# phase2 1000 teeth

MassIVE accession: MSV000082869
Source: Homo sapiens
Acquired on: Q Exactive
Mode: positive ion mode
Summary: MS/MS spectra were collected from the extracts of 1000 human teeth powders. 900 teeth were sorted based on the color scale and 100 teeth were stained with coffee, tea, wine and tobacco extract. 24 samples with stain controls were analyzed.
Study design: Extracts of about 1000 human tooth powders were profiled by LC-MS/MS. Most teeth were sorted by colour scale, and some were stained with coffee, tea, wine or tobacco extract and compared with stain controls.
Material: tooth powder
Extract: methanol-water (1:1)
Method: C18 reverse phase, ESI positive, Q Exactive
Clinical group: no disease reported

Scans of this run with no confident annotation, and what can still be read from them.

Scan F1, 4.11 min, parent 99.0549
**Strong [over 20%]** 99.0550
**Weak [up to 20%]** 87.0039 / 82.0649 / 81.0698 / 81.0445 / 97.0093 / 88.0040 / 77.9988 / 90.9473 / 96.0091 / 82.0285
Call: C4H7N2O+; most likely C4H6N2O as [M+H]+. No structure assigned.

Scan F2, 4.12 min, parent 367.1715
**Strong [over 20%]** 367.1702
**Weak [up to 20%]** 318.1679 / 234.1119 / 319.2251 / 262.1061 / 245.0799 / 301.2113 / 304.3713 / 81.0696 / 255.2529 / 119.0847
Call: Ion formula probably C17H28NaO7+. This ion alone may not settle the call.

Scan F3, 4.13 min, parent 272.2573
**Strong [over 20%]** 254.2471 [C16H32NO+ (loss of H2O)] / 272.2577 [precursor]
**Weak [up to 20%]** 100.0754 [C5H10NO+ (loss of C11H24O)] / 195.1373 / 139.0752 / 199.0957 / 237.1841 / 104.0704 [C4H10NO2+ (loss of C12H24)]
Call: C16H34NO2+; most likely C16H33NO2 as [M+H]+. No structure assigned. Estimated probability 0.77.
Chance of each structure for C16H33NO2 [M+H]+: CCCCCCCCCCCCN1CCOC(O)C1 (in silico) (0.11); not listed (0.89)

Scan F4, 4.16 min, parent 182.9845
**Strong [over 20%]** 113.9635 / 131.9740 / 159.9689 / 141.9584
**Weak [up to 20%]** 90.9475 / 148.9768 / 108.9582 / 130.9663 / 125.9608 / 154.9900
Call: Reads as inorganic or metal-containing ion. Estimated probability 0.80.

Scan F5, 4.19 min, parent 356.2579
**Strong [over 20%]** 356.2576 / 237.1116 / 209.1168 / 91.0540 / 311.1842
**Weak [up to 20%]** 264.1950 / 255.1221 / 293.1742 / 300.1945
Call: Ion formula probably C23H34NO2+. A better scan would help confirm this.

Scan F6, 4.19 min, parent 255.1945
**Strong [over 20%]** 209.1168 / 237.1844 [C15H25O2+ (loss of H2O)] / 191.1790 [C14H23+ (loss of CH2O2 + H2O)] / 237.1117 / 109.1010 [C8H13+ (loss of C7H14O3)] / 121.1009 [C9H13+ (loss of C6H14O3)] / 219.1742 [C15H23O+ (loss of 2 H2O)] / 95.0854 [C7H11+ (loss of C8H16O3)]
**Weak [up to 20%]** 107.0853 [C8H11+ (loss of C7H16O3)] / 161.1321 [C12H17+ (loss of C3H10O3)] / 135.1166 [C10H15+ (loss of C5H12O3)] / 153.0542 / 201.1633 [C15H21+ (loss of 3 H2O)] / 177.1633 [C13H21+ (loss of C2H6O3)] / 179.1427 [C12H19O+ (loss of C3H8O2)] / 83.0855 [C6H11+ (loss of C9H16O3)] / 81.0700 [C6H9+ (loss of C9H18O3)] / 137.0956 [C9H13O+ (loss of C6H14O2)]
Call: The ion is C15H27O3+. Estimated probability 1.00.

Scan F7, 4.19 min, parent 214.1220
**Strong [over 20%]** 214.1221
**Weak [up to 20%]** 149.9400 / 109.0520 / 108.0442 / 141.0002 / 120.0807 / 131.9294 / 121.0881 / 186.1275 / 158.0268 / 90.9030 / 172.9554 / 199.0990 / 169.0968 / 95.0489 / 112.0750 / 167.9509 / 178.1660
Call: C14H16NO+; most likely C14H15NO as [M+H]+. No structure assigned.

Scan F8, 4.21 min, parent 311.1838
**Strong [over 20%]** 209.1168 [C12H17O3+ (loss of C5H10O2)] / 237.1116 [C13H17O4+ (loss of C4H10O)]
**Weak [up to 20%]** 255.1221 [C13H19O5+ (loss of C4H8)] / 293.1739 [C17H25O4+ (loss of H2O)] / 153.0543 [C8H9O3+ (loss of C9H18O2)] / 311.1797 / 181.0492 [C9H9O4+ (loss of C8H18O)] / 191.1062 [C12H15O2+ (loss of C5H12O3)]
Call: Ion formula probably C17H27O5+. Estimated probability 0.83.
